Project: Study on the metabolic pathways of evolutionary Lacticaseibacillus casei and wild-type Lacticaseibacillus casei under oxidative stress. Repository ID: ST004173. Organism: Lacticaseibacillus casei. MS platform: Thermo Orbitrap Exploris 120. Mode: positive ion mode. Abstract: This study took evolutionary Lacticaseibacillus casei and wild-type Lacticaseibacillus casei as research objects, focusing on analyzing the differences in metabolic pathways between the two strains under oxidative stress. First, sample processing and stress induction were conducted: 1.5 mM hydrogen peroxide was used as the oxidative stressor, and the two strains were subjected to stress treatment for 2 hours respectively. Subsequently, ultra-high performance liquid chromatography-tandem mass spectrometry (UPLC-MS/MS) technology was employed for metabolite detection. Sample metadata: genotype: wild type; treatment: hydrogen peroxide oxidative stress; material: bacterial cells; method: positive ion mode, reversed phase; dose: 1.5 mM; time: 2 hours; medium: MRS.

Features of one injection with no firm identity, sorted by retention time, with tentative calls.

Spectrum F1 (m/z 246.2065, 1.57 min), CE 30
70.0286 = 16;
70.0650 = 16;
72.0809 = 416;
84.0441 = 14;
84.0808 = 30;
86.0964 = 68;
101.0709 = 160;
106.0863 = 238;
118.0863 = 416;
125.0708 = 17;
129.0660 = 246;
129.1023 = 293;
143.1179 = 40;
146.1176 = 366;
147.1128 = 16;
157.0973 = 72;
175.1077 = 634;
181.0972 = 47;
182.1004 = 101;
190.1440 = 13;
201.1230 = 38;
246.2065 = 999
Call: Ion formula C13H28NO3+; adduct and structure open. A better scan would help confirm this. The spectrum may be mixed.

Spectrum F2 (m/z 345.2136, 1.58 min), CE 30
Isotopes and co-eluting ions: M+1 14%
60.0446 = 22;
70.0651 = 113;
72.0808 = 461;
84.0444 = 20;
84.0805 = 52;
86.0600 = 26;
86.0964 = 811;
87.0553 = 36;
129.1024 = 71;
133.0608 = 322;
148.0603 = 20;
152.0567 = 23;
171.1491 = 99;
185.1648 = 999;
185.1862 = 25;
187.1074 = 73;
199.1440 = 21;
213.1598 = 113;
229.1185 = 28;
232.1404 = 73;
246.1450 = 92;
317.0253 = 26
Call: Ion C15H29N4O5+, likely [M+H]+ of C15H28N4O5; structure open. Confidence 0.98.
Peak formulas, by exact mass: 246.1450 = C10H20N3O4+ loss of C5H9NO; 213.1598 = C11H21N2O2+; 187.1074 = C8H15N2O3+; 185.1648 = C10H21N2O+; 171.1491 = C9H19N2O+; 133.0608 = C4H9N2O3+; 129.1024 = C6H13N2O+; 86.0964 = C5H12N+; 84.0805 = C5H10N+; 72.0808 = C4H10N+; 70.0651 = C4H8N+
Candidates for C15H28N4O5 [M+H]+, with the chance of each: Val-Leu-Asn, CC(C)CC(NC(=O)C(N)C(C)C)C(=O)NC(CC(N)=O)C(=O)O 0.21; Val-Ile-Asn, CCC(C)C(NC(=O)C(N)C(C)C)C(=O)NC(CC(N)=O)C(=O)O 0.08; not listed 0.71

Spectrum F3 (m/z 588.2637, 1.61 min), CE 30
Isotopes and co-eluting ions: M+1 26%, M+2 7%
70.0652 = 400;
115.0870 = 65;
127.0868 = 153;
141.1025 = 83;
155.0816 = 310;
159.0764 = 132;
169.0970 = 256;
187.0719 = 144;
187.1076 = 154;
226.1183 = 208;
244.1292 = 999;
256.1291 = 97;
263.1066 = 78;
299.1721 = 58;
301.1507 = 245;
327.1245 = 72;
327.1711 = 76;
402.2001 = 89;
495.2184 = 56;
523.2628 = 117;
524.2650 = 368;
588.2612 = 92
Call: Ion formula probably C23H38N7O11+. Confidence 0.52.
Peak formulas, by exact mass: 588.2612 = precursor; 495.2184 = C21H31N6O8+ loss of C2H7NO3; 327.1711 = C19H23N2O3+; 301.1507 = C12H21N4O5+; 299.1721 = C13H23N4O4+; 263.1066 = C18H15O2+; 256.1291 = C11H18N3O4+; 244.1292 = C10H18N3O4+; 226.1183 = C10H16N3O3+; 187.1076 = C8H15N2O3+; 169.0970 = C8H13N2O2+; 159.0764 = C6H11N2O3+; 155.0816 = C7H11N2O2+; 141.1025 = C7H13N2O+; 127.0868 = C6H11N2O+; 115.0870 = C5H11N2O+; 70.0652 = C4H8N+

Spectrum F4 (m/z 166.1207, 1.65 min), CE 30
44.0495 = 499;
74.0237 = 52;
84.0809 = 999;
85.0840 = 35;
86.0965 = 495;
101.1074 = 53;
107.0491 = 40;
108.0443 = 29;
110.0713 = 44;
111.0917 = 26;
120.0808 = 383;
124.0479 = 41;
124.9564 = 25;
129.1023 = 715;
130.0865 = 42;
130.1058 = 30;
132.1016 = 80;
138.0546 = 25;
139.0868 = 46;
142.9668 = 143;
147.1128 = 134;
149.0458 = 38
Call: Ion formula probably C10H16NO+. Confidence 0.83.
Peak formulas, by exact mass: 120.0808 = C8H10N+ loss of C2H6O; 86.0965 = C5H12N+ loss of C5H4O; 84.0809 = C5H10N+ loss of C5H6O; 44.0495 = C2H6N+

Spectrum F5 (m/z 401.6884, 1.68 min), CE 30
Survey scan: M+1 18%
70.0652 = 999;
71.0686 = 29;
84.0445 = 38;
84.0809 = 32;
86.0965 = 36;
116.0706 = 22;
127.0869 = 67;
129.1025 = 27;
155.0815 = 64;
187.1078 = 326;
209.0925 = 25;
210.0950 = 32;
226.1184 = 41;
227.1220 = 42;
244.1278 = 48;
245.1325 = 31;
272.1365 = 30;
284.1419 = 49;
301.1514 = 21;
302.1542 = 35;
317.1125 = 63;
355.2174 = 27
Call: Small ions: 155.0815 C7H11N2O2+, 127.0869 C6H11N2O+, 70.0652 C4H8N+.

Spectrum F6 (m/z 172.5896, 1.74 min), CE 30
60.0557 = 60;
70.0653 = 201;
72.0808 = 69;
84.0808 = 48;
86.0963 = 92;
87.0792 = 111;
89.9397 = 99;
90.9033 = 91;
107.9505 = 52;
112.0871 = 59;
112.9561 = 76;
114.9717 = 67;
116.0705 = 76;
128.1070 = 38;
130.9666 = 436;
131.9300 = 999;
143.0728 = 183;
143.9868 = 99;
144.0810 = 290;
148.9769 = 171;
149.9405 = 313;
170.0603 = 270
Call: Not annotated. The spectrum may be mixed.

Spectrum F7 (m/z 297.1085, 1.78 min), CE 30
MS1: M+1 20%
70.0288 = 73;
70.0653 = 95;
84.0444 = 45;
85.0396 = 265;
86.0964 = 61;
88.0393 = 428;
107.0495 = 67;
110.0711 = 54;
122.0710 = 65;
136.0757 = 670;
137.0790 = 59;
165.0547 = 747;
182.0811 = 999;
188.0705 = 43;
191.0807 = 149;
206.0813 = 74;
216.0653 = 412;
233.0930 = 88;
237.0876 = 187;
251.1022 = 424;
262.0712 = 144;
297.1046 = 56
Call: [M+H]+ of C13H16N2O6; probably Aspartyltyrosine, NC(CC(=O)O)C(=O)NC(Cc1ccc(O)cc1)C(=O)O or a near isomer. Likely class: Carboxylic acids and derivatives. Confidence 0.71.
Peak formulas, by exact mass: 297.1046 = precursor; 262.0712 = C13H12NO5+ loss of H2O + NH3; 251.1022 = C12H15N2O4+ loss of CH2O2; 237.0876 = C11H13N2O4+ loss of C2H4O2; 233.0930 = C12H13N2O3+ loss of CH2O2 + H2O; 216.0653 = C12H10NO3+ loss of CH7NO3; 206.0813 = C11H12NO3+ loss of C2H5NO3; 191.0807 = C10H11N2O2+; 188.0705 = C11H10NO2+; 182.0811 = C9H12NO3+; 165.0547 = C9H9O3+; 136.0757 = C8H10NO+; 107.0495 = C7H7O+; 88.0393 = C3H6NO2+; 86.0964 = C5H12N+; 85.0396 = C3H5N2O+; 84.0444 = C4H6NO+; 70.0653 = C4H8N+; 70.0288 = C3H4NO+
Candidates for C13H16N2O6 [M+H]+, with the chance of each: Aspartyltyrosine, NC(CC(=O)O)C(=O)NC(Cc1ccc(O)cc1)C(=O)O 0.71; NC(CC(=O)NC(Cc1ccc(O)cc1)C(=O)O)C(=O)O 0.04; not listed 0.25

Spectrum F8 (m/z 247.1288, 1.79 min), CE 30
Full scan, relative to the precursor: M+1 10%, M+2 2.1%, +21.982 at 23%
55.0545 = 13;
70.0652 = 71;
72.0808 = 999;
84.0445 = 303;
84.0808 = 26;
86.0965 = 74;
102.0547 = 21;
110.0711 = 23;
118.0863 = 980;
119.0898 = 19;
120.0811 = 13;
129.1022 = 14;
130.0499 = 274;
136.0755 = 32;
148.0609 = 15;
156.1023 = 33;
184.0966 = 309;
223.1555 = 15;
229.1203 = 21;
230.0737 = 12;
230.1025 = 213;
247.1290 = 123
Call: [M+H]+ of C10H18N2O5, probably gamma-glutamylvaline, CC(C)C(NC(=O)CCC(N)C(=O)O)C(=O)O. Likely class: Carboxylic acids and derivatives. Confidence 0.70.
Peak formulas, by exact mass: 247.1290 = precursor; 230.1025 = C10H16NO5+ loss of NH3; 184.0966 = C9H14NO3+ loss of CH5NO2; 130.0499 = C5H8NO3+ (*C(=O)CCC(N)C(=O)O); 118.0863 = C5H12NO2+ (*NC(C(=O)O)C(C)C); 86.0965 = C5H12N+; 84.0445 = C4H6NO+; 72.0808 = C4H10N+ valine immonium; 70.0652 = C4H8N+
Candidates for C10H18N2O5 [M+H]+, with the chance of each: gamma-glutamylvaline, CC(C)C(NC(=O)CCC(N)C(=O)O)C(=O)O 0.70; 2-amino-5-[[(1S)-1-carboxybutyl]amino]-5-oxopentanoic acid, CCCC(NC(=O)CCC(N)C(=O)O)C(=O)O 0.04; not listed 0.26

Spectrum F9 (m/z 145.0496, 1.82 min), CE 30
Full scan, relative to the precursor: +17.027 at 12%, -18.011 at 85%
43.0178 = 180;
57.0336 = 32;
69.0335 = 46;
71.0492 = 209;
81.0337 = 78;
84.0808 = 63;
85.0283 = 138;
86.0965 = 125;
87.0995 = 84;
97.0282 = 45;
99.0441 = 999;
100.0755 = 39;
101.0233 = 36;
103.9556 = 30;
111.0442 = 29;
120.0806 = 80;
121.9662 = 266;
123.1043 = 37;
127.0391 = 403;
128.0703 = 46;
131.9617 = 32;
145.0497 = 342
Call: Losses from the precursor: H2O to 127.0391, CH2O2 to 99.0441, C2H4O2 to 85.0283, C2H2O3 to 71.0492. Small ions: 127.0391 C6H7O3+, 99.0441 C5H7O2+, 85.0283 C4H5O2+, 81.0337 C5H5O+, 71.0492 C4H7O+, 43.0178 C2H3O+.

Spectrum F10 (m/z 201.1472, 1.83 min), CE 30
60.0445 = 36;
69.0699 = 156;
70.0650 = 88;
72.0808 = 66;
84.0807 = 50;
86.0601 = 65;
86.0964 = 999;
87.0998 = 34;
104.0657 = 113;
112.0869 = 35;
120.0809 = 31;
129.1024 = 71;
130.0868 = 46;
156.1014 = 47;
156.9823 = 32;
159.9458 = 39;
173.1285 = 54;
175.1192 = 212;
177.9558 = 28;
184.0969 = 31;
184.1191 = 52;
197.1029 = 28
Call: Small ions: 173.1285 C8H17N2O2+, 129.1024 C6H13N2O+, 69.0699 C5H9+. The spectrum may be mixed.

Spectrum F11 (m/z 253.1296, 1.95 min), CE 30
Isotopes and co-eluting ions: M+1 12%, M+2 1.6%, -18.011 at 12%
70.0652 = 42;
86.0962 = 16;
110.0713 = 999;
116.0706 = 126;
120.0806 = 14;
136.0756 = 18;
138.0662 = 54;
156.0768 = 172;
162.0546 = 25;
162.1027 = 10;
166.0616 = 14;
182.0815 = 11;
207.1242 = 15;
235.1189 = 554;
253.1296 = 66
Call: [M+H]+ of C11H16N4O3; a weak lead is Histidylproline, NC(Cc1c[nH]cn1)C(=O)N1CCCC1C(=O)O or something close to it. Confidence 0.54.
Peak formulas, by exact mass: 253.1296 = precursor; 235.1189 = C11H15N4O2+ loss of H2O; 156.0768 = C6H10N3O2+ loss of C5H7NO; 138.0662 = C6H8N3O+; 116.0706 = C5H10NO2+; 110.0713 = C5H8N3+; 70.0652 = C4H8N+
Candidates for C11H16N4O3 [M+H]+, with the chance of each: Histidylproline, NC(Cc1c[nH]cn1)C(=O)N1CCCC1C(=O)O 0.54; Pro-His, O=C(O)C(Cc1cnc[nH]1)NC(=O)C1CCCN1 0.03; not listed 0.43

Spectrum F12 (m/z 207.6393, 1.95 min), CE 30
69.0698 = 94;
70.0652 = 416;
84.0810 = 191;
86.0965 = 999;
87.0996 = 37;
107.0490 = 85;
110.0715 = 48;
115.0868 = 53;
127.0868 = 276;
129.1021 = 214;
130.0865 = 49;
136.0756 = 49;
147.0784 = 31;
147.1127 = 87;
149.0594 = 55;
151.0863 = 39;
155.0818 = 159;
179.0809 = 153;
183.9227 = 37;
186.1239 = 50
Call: Not annotated.

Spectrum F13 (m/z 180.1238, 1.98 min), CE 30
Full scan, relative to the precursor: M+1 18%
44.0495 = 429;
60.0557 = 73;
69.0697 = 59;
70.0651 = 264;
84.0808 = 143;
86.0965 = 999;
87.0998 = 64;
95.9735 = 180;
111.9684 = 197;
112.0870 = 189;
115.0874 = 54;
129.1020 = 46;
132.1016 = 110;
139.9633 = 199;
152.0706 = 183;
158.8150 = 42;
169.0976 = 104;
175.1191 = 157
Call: Small ions: 132.1016 C6H14NO2+, 112.0870 C5H10N3+, 86.0965 C5H12N+, 44.0495 C2H6N+.

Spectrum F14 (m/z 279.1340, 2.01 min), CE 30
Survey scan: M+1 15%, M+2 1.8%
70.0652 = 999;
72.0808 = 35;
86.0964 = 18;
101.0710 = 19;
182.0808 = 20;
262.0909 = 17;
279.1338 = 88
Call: [M+H]+ of C14H18N2O4; probably prolyltyrosine, O=C(O)C(Cc1ccc(O)cc1)NC(=O)C1CCCN1 or a near isomer. Confidence 0.79.
Peak formulas, by exact mass: 279.1338 = precursor; 70.0652 = C4H8N+
Candidates for C14H18N2O4 [M+H]+, with the chance of each: prolyltyrosine, O=C(O)C(Cc1ccc(O)cc1)NC(=O)C1CCCN1 0.79; not listed 0.21

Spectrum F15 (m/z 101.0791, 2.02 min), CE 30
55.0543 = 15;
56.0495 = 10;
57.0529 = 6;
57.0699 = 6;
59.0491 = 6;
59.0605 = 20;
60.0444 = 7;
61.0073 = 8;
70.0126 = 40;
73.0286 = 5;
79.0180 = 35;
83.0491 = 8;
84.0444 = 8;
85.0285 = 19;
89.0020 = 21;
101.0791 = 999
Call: No annotation. The spectrum may be mixed.

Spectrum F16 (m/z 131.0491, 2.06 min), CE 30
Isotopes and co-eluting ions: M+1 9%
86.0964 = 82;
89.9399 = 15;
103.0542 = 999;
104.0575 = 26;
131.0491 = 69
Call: Ion formula C9H7O+; adduct and structure open. A better scan would help confirm this. Confidence 0.98.
Peak formulas, by exact mass: 131.0491 = precursor; 103.0542 = C8H7+ loss of CO
Candidates for C9H8O2 [M+H-H2O]+, with the chance of each: Cinnamic acid, O=C(O)C=Cc1ccccc1 0.30; not listed 0.70

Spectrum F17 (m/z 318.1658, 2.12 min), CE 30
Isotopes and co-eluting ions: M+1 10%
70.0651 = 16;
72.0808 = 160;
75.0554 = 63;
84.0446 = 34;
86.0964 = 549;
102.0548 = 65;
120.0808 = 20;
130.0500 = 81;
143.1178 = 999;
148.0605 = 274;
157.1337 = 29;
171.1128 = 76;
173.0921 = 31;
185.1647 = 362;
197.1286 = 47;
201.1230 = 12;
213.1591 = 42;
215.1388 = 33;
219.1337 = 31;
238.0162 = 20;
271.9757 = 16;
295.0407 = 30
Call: [M+H]+ of C13H23N3O6; a weak lead is Leu-Gly-Glu, CC(C)CC(N)C(=O)NCC(=O)NC(CCC(=O)O)C(=O)O or something close to it. Likely class: Polypeptides. Confidence 0.51.
Peak formulas, by exact mass: 213.1591 = C11H21N2O2+; 197.1286 = C10H17N2O2+; 185.1647 = C10H21N2O+; 171.1128 = C8H15N2O2+; 148.0605 = C5H10NO4+; 143.1178 = C7H15N2O+; 130.0500 = C5H8NO3+; 102.0548 = C4H8NO2+; 86.0964 = C5H12N+; 75.0554 = C2H7N2O+; 72.0808 = C4H10N+

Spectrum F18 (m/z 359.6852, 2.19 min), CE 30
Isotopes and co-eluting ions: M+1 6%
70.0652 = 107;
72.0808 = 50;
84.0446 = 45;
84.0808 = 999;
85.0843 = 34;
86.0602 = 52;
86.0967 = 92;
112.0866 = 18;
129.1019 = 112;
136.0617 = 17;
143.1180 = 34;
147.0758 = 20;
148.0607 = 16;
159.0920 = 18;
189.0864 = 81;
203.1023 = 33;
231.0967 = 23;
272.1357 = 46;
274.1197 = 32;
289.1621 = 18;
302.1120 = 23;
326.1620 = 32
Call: Small ions: 129.1019 C6H13N2O+, 86.0967 C5H12N+, 86.0602 C4H8NO+, 84.0808 C5H10N+, 70.0652 C4H8N+.

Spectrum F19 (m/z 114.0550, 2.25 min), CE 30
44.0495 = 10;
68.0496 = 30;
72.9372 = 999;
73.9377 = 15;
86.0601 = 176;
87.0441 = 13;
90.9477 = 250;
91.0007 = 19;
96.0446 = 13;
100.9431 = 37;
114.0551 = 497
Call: Ion formula probably C5H8NO2+. Possibly formed in the source. The spectrum may be mixed.

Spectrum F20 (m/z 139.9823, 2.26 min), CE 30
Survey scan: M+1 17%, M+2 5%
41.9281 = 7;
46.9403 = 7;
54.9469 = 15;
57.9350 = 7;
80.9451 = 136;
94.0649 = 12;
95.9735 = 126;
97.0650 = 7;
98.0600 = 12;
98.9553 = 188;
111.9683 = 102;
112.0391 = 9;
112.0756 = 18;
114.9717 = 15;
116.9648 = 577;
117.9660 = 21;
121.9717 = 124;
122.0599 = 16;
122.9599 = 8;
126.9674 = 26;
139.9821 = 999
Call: Likely inorganic or metal-containing ion. Confidence 0.80.

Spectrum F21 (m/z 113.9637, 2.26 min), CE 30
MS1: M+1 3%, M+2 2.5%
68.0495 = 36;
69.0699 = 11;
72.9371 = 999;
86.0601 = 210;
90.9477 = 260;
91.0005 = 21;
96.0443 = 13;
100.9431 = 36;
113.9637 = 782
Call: Reads as iron adduct ion (FeC2H4NO+). Confidence 0.97.

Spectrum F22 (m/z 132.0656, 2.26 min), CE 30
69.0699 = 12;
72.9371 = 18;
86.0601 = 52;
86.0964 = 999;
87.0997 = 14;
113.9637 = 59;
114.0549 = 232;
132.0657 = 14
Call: Ion C5H10NO3+, likely [M+H]+ of C5H9NO3; structure open. Some main peaks are unassigned, so the spectrum may be mixed. The spectrum may be mixed.
